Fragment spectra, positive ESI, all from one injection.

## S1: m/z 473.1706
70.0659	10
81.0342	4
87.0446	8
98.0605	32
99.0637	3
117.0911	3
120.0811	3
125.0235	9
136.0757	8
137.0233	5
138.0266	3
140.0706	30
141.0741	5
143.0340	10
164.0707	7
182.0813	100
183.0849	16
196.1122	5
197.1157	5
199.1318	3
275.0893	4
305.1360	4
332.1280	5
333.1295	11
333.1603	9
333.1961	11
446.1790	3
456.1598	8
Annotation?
Low-mass fragments fit 143.0340 C6H7O4+, 140.0706 C7H10NO2+, 137.0233 C7H5O3+, 136.0757 C8H10NO+, 125.0235 C6H5O3+, 98.0605 C5H8NO+, 87.0446 C4H7O2+. No formula scored well. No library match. Elutes at 12.8 min.

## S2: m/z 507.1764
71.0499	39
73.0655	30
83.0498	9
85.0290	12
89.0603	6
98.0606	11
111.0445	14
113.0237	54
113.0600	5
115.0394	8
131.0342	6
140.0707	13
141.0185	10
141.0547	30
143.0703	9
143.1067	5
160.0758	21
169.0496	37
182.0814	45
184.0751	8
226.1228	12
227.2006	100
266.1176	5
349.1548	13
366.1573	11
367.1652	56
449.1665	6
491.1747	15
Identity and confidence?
Mass differences fit C2H8NO4P to 366.1573. Low-mass fragments fit 160.0758 C10H10NO+, 143.1067 C8H15O2+, 143.0703 C7H11O3+, 141.0547 C7H9O3+, 141.0185 C6H5O4+, 140.0707 C7H10NO2+, 131.0342 C5H7O4+, 115.0394 C5H7O3+, 113.0237 C5H5O3+, 111.0445 C6H7O2+, 98.0606 C5H8NO+, 89.0603 C4H9O2+, 85.0290 C4H5O2+, 83.0498 C5H7O+. Tentative formulas, best first: C27H27N2O8+ (84% of fragment height). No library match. Elutes at 12.8 min.

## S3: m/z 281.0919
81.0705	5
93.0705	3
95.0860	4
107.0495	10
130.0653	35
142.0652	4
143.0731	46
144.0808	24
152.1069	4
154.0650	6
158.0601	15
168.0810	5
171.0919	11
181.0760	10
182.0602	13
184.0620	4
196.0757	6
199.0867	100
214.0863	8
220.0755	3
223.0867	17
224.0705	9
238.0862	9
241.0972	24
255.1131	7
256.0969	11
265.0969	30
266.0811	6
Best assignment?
Tentative formulas, best first: C16H13N2O3+ (83% of fragment height). The first would be C16H12N2O3 as [M+H]+. If C16H13N2O3+: main product ions: 238.0862 C15H12NO2+, 224.0705 C14H10NO2+, 223.0867 C14H11N2O+, 214.0863 C13H12NO2+, 199.0867 C12H11N2O+, 196.0757 C13H10NO+, 182.0602 C12H8NO+, 181.0760 C12H9N2+, 168.0810 C12H10N+, 158.0601 C10H8NO+, 154.0650 C11H8N+, 144.0808 C10H10N+, 130.0653 C9H8N+, 107.0495 C7H7O+. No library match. Elutes at 12.8 min.

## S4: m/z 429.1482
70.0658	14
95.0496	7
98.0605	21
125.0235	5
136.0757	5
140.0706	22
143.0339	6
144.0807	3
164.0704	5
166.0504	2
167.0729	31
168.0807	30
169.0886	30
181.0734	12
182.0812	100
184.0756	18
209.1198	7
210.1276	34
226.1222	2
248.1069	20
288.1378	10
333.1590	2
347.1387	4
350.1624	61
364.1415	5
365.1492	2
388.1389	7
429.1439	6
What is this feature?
Tentative formulas, best first: C22H25N2O5S+ (86% of fragment height). The first would be C22H24N2O5S as [M+H]+. If C22H25N2O5S+: fragment formulas: 248.1069 C17H14NO+, 210.1276 C15H16N+, 184.0756 C12H10NO+, 182.0812 C9H12NO3+, 168.0807 C12H10N+, 164.0704 C9H10NO2+, 143.0339 C6H7O4+, 140.0706 C7H10NO2+, 136.0757 C8H10NO+, 125.0235 C6H5O3+, 98.0605 C5H8NO+, 95.0496 C6H7O+, 70.0658 C4H8N+. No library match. Elutes at 12.6 min.

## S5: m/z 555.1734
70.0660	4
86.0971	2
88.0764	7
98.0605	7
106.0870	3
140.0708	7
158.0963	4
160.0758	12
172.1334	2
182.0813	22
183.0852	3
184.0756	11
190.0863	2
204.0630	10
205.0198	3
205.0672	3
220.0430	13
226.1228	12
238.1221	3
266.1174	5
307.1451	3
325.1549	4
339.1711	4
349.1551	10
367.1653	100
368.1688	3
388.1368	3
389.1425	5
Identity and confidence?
Low-mass fragments fit 140.0708 C7H10NO2+, 98.0605 C5H8NO+. Tentative formulas, best first: C29H28N2NaO8+ (83% of fragment height). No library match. Elutes at 12.5 min.

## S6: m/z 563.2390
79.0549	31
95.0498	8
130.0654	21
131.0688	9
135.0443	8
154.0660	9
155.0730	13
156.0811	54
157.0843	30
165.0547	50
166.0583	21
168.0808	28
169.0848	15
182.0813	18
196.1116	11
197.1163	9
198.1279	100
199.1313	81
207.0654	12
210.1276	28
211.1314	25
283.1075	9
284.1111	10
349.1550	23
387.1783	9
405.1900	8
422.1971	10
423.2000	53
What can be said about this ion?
Low-mass fragments fit 156.0811 C11H10N+, 130.0654 C9H8N+, 95.0498 C6H7O+, 79.0549 C6H7+. Commonly read as 130.0654 (indole methylene), though other structures fit. No formula scored well. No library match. Elutes at 12.6 min.

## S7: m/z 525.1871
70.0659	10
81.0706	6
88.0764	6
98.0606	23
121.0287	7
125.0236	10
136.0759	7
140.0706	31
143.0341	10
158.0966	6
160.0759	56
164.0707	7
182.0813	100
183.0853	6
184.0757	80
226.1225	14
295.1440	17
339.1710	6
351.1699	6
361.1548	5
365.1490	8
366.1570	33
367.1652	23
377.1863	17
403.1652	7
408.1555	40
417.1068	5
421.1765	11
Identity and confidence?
Low-mass fragments fit 158.0966 C11H12N+, 143.0341 C6H7O4+, 140.0706 C7H10NO2+, 136.0759 C8H10NO+, 125.0236 C6H5O3+, 98.0606 C5H8NO+, 88.0764 C4H10NO+. No formula scored well. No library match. Elutes at 12.8 min.

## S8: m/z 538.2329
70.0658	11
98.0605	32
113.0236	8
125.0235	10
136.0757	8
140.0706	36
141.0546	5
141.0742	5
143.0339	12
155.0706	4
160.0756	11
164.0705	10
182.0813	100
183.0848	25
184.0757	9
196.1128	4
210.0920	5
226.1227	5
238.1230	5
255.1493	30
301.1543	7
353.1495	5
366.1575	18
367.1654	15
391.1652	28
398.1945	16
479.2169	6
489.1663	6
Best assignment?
Low-mass fragments fit 160.0756 C10H10NO+, 143.0339 C6H7O4+, 140.0706 C7H10NO2+, 136.0757 C8H10NO+, 125.0235 C6H5O3+, 113.0236 C5H5O3+, 98.0605 C5H8NO+. No formula scored well. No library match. Elutes at 12.6 min.

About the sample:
Species named by the depositors: Streptomyces
Instrument: Q Exactive
Extract: methanol
Genotype: wild type
Dataset: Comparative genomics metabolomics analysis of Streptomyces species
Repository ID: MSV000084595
